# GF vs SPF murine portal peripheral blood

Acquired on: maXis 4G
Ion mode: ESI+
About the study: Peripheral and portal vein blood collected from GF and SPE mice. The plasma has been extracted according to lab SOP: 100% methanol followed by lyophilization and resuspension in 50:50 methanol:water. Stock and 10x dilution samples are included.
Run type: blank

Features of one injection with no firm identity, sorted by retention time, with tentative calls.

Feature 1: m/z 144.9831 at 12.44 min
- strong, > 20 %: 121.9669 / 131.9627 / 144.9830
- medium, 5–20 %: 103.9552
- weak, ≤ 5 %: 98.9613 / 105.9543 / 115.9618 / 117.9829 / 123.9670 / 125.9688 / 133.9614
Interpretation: Reads as inorganic or metal-containing ion. (p = 0.80)

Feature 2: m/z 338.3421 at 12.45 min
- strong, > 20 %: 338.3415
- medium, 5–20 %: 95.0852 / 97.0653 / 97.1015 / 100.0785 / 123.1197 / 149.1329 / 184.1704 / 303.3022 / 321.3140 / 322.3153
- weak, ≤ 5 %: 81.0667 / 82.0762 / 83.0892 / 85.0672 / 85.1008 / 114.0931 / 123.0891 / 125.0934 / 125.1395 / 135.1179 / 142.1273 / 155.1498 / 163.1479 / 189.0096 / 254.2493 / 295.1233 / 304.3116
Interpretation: Unknown.

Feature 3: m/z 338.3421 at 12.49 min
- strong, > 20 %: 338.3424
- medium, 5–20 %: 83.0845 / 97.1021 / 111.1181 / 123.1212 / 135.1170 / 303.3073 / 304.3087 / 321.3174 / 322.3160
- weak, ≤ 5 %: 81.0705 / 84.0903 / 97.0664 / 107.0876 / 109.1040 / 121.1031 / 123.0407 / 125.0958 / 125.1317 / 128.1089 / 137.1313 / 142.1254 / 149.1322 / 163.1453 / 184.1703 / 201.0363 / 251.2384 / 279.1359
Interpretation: Likely the lipid FA 22:1 amide (C22H43NO, [M+H]+).

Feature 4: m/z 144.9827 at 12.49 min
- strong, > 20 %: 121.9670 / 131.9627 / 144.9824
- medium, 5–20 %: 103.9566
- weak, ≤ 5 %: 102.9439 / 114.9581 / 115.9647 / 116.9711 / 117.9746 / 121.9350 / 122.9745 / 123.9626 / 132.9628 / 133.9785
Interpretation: Reads as inorganic or metal-containing ion. (p = 0.80)

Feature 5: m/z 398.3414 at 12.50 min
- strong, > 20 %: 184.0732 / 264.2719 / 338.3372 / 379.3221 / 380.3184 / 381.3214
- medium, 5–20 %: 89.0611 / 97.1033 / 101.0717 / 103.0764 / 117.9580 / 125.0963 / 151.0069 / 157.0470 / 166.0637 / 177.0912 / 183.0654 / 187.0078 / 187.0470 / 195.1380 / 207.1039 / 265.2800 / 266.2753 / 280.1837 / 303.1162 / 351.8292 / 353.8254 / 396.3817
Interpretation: No confident match or formula.

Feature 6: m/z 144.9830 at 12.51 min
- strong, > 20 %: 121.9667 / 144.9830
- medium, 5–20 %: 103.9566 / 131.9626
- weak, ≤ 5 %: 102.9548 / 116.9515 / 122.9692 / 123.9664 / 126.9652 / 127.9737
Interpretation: Likely chromium adduct ion: CrC2H7NO3+. A better scan would help confirm this. (p = 0.84)

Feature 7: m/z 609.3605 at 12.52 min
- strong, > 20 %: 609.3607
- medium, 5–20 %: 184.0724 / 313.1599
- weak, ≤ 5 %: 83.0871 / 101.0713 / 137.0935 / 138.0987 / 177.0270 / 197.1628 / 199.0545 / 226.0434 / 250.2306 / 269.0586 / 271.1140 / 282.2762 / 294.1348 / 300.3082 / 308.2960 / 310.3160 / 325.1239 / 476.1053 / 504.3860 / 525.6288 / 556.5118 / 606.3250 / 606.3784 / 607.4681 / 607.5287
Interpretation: Unassigned.

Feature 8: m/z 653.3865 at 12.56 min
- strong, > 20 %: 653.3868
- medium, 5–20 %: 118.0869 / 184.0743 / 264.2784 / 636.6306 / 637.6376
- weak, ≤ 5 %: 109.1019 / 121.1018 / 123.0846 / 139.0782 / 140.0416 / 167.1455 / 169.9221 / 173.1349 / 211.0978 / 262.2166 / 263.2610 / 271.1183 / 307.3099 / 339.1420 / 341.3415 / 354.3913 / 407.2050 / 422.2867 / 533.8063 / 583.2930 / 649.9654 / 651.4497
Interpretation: Unknown.

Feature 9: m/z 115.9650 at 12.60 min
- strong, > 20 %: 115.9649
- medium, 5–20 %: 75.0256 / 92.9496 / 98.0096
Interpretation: Reads as inorganic or metal-containing ion. A better scan would help confirm this. (p = 0.76)

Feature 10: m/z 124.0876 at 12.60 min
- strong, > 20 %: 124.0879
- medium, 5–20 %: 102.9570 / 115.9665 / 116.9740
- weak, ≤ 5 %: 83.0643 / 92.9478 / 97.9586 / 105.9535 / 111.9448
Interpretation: Ion formula probably C6H10N3+.

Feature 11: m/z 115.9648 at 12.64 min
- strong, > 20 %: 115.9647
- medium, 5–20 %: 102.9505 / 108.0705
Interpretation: Reads as inorganic or metal-containing ion. A better scan would help confirm this. (p = 0.70)

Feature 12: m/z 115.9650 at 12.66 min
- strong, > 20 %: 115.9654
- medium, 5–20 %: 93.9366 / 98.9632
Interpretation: Reads as inorganic or metal-containing ion. A better scan would help confirm this. (p = 0.71)

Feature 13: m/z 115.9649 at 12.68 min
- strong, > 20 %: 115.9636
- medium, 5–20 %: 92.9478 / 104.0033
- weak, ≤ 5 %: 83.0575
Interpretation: Reads as inorganic or metal-containing ion. A better scan would help confirm this. (p = 0.74)

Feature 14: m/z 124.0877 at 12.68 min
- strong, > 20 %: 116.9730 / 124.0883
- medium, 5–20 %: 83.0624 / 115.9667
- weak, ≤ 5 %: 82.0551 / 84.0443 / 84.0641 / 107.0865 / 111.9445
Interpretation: Ion formula probably C6H10N3+.

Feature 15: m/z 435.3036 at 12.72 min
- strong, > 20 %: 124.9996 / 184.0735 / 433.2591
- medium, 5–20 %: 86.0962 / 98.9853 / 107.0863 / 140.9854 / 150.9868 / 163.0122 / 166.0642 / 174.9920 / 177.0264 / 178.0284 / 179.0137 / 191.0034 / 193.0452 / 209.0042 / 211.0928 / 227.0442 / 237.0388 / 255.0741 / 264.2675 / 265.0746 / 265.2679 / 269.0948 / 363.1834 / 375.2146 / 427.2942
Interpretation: No annotation.
